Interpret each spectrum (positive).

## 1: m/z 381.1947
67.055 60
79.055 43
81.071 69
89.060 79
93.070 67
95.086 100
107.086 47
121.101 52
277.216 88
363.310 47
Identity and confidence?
By mass alone: 121.101 C9H13+, 107.086 C8H11+, 95.086 C7H11+, 93.070 C7H9+, 89.060 C4H9O2+, 81.071 C6H9+, 79.055 C6H7+, 67.055 C5H7+. Formula: undetermined. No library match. Retention 105 s.

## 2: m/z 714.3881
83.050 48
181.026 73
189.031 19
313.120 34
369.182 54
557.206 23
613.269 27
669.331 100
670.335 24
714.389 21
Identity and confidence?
Precursor loses C2H7N to 669.331. Formula: undetermined. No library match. Retention 109 s.

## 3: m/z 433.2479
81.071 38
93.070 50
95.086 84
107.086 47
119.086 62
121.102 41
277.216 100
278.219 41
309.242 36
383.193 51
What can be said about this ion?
By mass alone: 121.102 C9H13+, 119.086 C9H11+, 107.086 C8H11+, 95.086 C7H11+, 93.070 C7H9+, 81.071 C6H9+. Formula: undetermined. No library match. Retention 106 s.

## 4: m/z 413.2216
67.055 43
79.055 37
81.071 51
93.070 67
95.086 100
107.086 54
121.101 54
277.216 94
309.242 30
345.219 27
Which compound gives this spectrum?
By mass alone: 121.101 C9H13+, 107.086 C8H11+, 95.086 C7H11+, 93.070 C7H9+, 81.071 C6H9+, 79.055 C6H7+, 67.055 C5H7+. Formula: undetermined. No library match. Retention 105 s.

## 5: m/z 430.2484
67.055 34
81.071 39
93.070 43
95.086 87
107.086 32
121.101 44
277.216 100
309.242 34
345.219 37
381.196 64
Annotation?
By mass alone: 121.101 C9H13+, 107.086 C8H11+, 95.086 C7H11+, 93.070 C7H9+, 81.071 C6H9+, 67.055 C5H7+. Tentative formulas, best first: C27H32N3O2+, score 0.27. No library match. Retention 105 s.

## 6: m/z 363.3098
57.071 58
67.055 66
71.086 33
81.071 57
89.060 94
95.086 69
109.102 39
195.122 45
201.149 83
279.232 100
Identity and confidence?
[M+H]+ of C20H42O5; a weak lead is 3,6,9,12-Tetraoxatetracosan-1-ol, CCCCCCCCCCCCOCCOCCOCCOCCO or something close to it. Confidence 0.51. Retention 104 s.
Ranked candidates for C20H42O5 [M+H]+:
28% 3,6,9,12-Tetraoxatetracosan-1-ol, CCCCCCCCCCCCOCCOCCOCCOCCO
72% other
Peaks:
57.071 C4H9+
67.055 C5H7+
71.086 C5H11+
81.071 C6H9+
95.086 C7H11+
109.102 C8H13+
195.122 C8H19O5+
279.232 C18H31O2+ loss of C2H12O3

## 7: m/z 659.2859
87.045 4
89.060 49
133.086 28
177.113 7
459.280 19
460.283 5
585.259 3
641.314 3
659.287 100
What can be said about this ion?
[M+Na]+ of C33H50O8P2; best candidate, uncertain: CC(C)(C)c1ccc(OP2(=O)OCC3(CO2)COP(=O)(Oc2ccc(C(C)(C)C)cc2C(C)(C)C)OC3)c(C(C)(C)C)c1. Another ion of the same compound would help confirm this. Confidence 0.60. Retention 102 s.
Peaks:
87.045 C4H7O2+
659.287 C33H50NaO8P2+ (precursor)

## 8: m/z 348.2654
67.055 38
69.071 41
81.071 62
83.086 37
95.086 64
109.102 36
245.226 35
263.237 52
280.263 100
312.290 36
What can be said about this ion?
Precursor loses HCl to 312.290. By mass alone: 109.102 C8H13+, 95.086 C7H11+, 83.086 C6H11+, 81.071 C6H9+, 69.071 C5H9+, 67.055 C5H7+. Tentative formulas, best first: C20H34N3O2+, score 0.18. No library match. Retention 106 s.

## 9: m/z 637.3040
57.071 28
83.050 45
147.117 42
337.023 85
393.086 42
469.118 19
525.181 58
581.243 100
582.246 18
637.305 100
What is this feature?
Tentative composition C33H51O8P2+. Confidence 0.66. Retention 99 s.
Peaks:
57.071 C4H9+
83.050 C5H7O+
147.117 C11H15+
393.086 C15H23O8P2+
469.118 C21H27O8P2+
525.181 C25H35O8P2+
581.243 C29H43O8P2+ loss of C4H8
637.305 C33H51O8P2+ (precursor)

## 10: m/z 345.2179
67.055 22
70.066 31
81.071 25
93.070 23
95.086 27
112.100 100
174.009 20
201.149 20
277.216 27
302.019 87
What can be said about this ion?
By mass alone: 95.086 C7H11+, 93.070 C7H9+, 81.071 C6H9+, 70.066 C4H8N+, 67.055 C5H7+. Formula: undetermined. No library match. Retention 105 s.

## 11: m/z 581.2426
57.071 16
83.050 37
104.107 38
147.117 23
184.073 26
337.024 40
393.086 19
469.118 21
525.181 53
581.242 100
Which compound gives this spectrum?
Precursor loses C4H8 to 525.181. By mass alone: 147.117 C11H15+, 104.107 C5H14NO+, 57.071 C4H9+. Formula: undetermined. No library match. Retention 102 s.

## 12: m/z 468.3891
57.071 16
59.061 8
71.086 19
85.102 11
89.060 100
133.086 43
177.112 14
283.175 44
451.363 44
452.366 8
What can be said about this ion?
[M+NH4]+ of C24H50O7; a weak lead is Hexaethylene glycol monododecyl ether, CCCCCCCCCCCCOCCOCCOCCOCCOCCOCCO or something close to it. Confidence 0.65. Retention 100 s.
Ranked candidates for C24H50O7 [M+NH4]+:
65% Hexaethylene glycol monododecyl ether, CCCCCCCCCCCCOCCOCCOCCOCCOCCOCCO
35% other
Peaks:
57.071 C4H9+
71.086 C5H11+
85.102 C6H13+
283.175 C12H27O7+
451.363 C24H51O7+ loss of NH3

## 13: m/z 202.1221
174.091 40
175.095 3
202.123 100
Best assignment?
[M+H]+ of C13H15NO; best candidate, uncertain: 6-ethoxy-2,4-dimethylquinoline, CCOc1ccc2nc(C)cc(C)c2c1. Confidence 0.67. Retention 106 s.
Ranked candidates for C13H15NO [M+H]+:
67% 6-ethoxy-2,4-dimethylquinoline, CCOc1ccc2nc(C)cc(C)c2c1
33% other
Peaks:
174.091 C11H12NO+ loss of C2H4
202.123 C13H16NO+ (precursor)

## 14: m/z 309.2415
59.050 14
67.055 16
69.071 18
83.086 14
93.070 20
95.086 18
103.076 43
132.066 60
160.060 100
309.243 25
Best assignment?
Tentative composition C19H33O3+. A better scan would help confirm this. Confidence 0.84. Retention 106 s.
Peaks:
59.050 C3H7O+
67.055 C5H7+
69.071 C5H9+
83.086 C6H11+
93.070 C7H9+
95.086 C7H11+
103.076 C5H11O2+
309.243 C19H33O3+ (precursor)

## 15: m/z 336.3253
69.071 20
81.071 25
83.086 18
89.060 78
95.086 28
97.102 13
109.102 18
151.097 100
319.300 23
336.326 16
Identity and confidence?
Tentative composition C22H42NO+. A better scan would help confirm this. Retention 100 s.

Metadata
Species: Homo sapiens
Study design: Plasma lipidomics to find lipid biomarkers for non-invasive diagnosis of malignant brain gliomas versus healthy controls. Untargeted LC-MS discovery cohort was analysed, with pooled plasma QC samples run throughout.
Extract: chloroform/methanol (2:1)
Material: plasma
Study: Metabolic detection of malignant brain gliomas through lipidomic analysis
Keywords: Malignant brain gliomas, Lipidomics
